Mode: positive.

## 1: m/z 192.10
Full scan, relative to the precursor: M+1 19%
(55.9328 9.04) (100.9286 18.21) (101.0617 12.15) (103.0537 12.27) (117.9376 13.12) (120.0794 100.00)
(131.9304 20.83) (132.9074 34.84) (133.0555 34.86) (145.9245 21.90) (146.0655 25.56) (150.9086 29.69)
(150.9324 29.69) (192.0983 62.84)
Reads as inorganic or metal-containing ion. This scan alone may not settle the call. (p = 0.78). Retention 6.9 min.

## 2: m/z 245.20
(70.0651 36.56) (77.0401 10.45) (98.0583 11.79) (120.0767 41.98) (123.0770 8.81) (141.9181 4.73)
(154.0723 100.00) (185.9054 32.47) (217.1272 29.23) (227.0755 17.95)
Reads as inorganic or metal-containing ion. This scan alone may not settle the call. (p = 0.78). Retention 6.9 min.

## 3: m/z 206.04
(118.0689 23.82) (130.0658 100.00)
Reads as inorganic or metal-containing ion. This scan alone may not settle the call. (p = 0.78). Retention 6.9 min.

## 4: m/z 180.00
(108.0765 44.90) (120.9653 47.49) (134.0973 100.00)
Reads as inorganic or metal-containing ion. This scan alone may not settle the call. (p = 0.78). Retention 6.9 min.

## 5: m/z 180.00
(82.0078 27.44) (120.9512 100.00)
Reads as inorganic or metal-containing ion. This scan alone may not settle the call. (p = 0.78). Retention 7.0 min.

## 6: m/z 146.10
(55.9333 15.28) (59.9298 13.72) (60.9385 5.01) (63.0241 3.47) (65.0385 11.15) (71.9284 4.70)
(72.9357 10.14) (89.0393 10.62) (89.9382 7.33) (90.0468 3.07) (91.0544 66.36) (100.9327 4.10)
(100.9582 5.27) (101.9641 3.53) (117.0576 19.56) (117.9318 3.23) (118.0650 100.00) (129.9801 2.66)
Reads as inorganic or metal-containing ion. This scan alone may not settle the call. (p = 0.78). Retention 7.0 min.

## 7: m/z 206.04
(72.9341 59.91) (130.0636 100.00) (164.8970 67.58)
Reads as inorganic or metal-containing ion. This scan alone may not settle the call. (p = 0.78). Retention 7.0 min.

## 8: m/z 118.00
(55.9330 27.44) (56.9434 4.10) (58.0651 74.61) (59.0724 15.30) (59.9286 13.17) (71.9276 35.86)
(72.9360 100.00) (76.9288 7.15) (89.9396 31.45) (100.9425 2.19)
Reads as inorganic or metal-containing ion. (p = 0.80). Retention 7.0 min.

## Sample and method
Source: Mus musculus
Instrument: ABI Sciex 5600 TripleTOF
This injection: genotype: wild type; material: serum; treatment: PCB126; chromatography: Reversed phase; ACQUITY UPLC BEH C18 (100 x 2.1mm,1.7um)
Study: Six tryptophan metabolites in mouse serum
